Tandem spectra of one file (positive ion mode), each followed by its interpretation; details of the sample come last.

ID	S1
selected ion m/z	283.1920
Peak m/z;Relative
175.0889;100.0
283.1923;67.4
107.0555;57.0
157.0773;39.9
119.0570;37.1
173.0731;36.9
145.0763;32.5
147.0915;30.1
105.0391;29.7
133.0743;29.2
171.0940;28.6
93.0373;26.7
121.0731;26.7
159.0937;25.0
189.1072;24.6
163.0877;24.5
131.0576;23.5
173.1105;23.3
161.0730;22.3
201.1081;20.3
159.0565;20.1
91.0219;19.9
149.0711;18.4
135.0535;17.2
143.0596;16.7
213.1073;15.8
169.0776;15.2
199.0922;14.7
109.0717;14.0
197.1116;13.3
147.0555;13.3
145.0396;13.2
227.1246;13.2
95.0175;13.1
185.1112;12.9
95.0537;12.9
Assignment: By mass alone: 145.0763 C9H9N2+. RT = 6.6 min

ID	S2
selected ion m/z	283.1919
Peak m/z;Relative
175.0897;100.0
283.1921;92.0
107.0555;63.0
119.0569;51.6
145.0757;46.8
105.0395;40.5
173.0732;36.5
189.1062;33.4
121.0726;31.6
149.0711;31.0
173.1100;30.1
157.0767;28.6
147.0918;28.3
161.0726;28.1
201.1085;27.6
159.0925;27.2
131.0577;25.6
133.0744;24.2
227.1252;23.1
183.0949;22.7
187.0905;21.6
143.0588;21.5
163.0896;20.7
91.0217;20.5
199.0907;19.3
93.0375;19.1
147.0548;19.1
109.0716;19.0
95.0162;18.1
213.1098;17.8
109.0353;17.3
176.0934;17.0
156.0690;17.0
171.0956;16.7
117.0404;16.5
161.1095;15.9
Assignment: By mass alone: 145.0757 C9H9N2+. RT = 6.7 min

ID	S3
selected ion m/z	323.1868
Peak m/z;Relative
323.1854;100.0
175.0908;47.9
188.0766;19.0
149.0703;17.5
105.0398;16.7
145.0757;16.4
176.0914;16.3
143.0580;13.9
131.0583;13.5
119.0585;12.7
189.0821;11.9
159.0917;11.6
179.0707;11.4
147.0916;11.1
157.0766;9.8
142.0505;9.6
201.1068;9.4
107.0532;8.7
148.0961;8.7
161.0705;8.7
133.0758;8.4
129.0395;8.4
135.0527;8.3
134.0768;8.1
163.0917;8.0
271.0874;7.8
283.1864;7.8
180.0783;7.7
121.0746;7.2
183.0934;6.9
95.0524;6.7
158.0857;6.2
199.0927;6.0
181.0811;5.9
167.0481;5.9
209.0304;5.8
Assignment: By mass alone: 161.0705 C9H9N2O+, 145.0757 C9H9N2+. RT = 6.7 min

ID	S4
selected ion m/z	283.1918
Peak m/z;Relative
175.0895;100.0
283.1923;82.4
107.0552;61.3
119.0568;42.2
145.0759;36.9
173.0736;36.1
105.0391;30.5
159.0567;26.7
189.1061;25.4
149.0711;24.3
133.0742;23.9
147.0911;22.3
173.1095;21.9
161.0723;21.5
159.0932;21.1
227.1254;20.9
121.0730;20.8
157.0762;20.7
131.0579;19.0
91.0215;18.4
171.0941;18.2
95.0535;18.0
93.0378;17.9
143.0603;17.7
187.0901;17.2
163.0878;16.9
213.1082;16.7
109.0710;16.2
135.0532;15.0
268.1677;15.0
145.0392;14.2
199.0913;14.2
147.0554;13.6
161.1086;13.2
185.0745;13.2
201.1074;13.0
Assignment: By mass alone: 145.0759 C9H9N2+, 143.0603 C9H7N2+. RT = 6.7 min

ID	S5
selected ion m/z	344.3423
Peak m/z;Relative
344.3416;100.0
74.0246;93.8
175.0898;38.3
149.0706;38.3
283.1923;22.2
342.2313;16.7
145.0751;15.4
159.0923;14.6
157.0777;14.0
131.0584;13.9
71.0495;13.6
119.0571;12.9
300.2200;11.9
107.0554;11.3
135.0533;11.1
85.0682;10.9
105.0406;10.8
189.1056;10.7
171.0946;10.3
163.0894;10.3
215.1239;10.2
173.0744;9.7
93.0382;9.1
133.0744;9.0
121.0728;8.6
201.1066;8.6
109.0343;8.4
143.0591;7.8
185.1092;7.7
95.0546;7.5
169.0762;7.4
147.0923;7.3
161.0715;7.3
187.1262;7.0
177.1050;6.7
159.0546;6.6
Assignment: By mass alone: 71.0495 C4H7O+. RT = 6.8 min

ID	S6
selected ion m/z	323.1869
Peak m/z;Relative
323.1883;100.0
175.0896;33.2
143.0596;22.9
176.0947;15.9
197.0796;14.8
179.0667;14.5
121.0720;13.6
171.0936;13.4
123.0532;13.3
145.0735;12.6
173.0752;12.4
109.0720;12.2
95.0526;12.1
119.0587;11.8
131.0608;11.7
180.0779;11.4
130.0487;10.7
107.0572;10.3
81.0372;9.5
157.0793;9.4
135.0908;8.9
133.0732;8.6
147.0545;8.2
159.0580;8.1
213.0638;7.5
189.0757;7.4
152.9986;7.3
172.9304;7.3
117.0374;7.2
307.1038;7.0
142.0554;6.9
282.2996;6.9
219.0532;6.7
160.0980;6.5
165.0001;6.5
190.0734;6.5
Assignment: No confident match or formula. RT = 6.8 min

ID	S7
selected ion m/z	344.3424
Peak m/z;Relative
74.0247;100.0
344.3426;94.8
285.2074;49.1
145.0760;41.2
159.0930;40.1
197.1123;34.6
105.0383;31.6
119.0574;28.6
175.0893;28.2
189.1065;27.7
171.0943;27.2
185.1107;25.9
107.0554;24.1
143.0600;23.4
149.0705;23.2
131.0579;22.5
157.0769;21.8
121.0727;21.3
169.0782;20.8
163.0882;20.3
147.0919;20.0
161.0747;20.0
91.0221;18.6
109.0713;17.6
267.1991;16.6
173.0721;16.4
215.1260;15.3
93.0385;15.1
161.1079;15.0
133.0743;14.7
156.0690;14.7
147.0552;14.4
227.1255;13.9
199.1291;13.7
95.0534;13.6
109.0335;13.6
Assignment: By mass alone: 143.0600 C9H7N2+. RT = 6.8 min

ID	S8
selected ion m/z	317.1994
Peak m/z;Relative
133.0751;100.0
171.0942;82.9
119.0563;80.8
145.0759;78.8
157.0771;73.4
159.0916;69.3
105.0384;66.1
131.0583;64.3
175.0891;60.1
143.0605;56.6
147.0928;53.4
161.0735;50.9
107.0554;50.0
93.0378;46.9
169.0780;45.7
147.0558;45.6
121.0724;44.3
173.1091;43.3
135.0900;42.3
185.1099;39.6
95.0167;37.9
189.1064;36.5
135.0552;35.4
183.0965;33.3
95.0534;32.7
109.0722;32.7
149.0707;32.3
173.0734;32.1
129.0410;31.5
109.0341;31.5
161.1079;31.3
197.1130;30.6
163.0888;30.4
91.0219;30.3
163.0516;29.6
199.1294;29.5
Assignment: By mass alone: 145.0759 C9H9N2+, 143.0605 C9H7N2+. RT = 6.8 min

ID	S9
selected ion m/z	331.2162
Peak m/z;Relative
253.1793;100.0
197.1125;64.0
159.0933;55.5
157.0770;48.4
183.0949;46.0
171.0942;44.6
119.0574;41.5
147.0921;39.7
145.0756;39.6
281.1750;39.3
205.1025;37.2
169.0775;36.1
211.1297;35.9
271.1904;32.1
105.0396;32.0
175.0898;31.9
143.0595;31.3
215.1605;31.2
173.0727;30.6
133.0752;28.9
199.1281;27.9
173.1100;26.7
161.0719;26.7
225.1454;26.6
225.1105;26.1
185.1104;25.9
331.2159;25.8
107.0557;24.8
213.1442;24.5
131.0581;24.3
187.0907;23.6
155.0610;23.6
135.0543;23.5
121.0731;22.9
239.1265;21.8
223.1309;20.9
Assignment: By mass alone: 145.0756 C9H9N2+. RT = 6.8 min

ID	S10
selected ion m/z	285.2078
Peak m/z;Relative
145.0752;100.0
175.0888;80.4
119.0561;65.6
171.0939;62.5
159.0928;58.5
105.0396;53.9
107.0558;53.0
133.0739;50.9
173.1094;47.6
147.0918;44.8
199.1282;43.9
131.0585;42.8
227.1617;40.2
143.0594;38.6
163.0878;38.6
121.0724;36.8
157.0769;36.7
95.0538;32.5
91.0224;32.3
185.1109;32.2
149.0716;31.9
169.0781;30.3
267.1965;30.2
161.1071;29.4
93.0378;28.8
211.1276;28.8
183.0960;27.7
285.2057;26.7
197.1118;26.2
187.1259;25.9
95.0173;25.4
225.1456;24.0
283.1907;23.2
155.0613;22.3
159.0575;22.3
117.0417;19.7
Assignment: Mass differences fit H2O to 267.1965. By mass alone: 161.1071 C10H13N2+. RT = 6.8 min

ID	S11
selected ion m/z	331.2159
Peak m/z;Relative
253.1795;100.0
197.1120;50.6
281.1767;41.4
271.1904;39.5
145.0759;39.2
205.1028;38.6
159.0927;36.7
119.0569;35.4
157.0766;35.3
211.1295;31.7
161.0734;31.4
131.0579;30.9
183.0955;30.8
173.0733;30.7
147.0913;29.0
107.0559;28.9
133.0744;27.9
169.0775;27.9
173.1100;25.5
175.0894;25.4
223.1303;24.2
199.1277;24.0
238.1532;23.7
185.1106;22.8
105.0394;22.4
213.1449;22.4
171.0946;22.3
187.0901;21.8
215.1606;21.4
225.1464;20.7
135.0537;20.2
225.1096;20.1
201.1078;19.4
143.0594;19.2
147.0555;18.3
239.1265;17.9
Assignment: By mass alone: 145.0759 C9H9N2+. RT = 6.8 min

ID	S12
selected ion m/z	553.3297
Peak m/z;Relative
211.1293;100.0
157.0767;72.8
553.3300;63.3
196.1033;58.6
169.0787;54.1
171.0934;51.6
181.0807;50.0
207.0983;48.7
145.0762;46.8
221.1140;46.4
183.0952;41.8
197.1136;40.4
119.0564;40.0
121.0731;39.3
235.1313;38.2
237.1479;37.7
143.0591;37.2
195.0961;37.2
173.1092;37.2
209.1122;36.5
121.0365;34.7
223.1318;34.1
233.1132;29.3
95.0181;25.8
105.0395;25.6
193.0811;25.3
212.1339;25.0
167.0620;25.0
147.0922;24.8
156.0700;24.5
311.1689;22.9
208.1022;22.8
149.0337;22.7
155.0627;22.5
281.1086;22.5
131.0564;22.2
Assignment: By mass alone: 145.0762 C9H9N2+. RT = 6.9 min

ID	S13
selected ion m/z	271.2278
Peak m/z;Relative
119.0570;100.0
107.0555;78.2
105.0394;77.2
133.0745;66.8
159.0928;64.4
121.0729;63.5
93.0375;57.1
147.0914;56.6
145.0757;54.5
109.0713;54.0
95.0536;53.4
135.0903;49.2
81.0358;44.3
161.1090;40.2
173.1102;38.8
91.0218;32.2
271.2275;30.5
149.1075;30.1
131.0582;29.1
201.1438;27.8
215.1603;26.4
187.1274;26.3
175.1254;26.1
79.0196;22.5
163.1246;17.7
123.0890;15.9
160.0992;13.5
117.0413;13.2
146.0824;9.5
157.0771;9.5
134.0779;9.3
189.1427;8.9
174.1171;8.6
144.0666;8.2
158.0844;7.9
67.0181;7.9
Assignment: By mass alone: 67.0181 C4H3O+. RT = 6.9 min

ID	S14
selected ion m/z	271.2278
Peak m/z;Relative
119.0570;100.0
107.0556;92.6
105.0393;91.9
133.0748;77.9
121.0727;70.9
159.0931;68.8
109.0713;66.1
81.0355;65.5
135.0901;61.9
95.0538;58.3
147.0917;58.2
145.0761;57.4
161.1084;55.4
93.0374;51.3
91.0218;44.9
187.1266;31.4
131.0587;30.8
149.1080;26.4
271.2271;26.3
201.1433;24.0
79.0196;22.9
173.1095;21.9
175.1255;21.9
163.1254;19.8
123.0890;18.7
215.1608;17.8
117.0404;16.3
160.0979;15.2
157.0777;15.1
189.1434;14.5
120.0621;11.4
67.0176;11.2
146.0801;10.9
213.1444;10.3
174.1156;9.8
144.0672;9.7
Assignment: By mass alone: 67.0176 C4H3O+. RT = 6.9 min

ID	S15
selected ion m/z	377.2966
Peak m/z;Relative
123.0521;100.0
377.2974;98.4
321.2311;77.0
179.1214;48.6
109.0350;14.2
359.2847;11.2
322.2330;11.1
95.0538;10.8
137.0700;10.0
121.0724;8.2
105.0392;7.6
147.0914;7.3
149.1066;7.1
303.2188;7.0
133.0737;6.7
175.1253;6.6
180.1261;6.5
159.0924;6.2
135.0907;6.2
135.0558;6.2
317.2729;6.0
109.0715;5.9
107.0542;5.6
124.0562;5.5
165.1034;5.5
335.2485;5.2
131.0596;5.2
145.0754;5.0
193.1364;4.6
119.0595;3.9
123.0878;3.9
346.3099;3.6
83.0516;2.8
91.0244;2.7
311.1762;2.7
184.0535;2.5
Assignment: Mass differences fit H2O to 359.2847. RT = 7.0 min

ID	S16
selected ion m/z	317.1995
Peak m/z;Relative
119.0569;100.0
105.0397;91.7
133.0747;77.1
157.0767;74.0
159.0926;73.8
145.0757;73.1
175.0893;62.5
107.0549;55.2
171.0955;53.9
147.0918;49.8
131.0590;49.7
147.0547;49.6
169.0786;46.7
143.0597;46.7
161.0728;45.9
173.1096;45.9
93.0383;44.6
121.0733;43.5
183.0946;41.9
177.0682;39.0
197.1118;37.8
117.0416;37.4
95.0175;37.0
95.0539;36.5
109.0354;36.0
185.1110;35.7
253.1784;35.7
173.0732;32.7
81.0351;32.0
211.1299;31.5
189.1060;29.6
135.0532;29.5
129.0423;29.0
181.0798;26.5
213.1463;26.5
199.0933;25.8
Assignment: By mass alone: 145.0757 C9H9N2+. RT = 7.0 min

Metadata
Species: Lobophytum sp.
Instrument: maXis
Material: soft coral extract
Dataset: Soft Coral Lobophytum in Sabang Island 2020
Tags: Soft Coral, Diterpene, Cembranoids
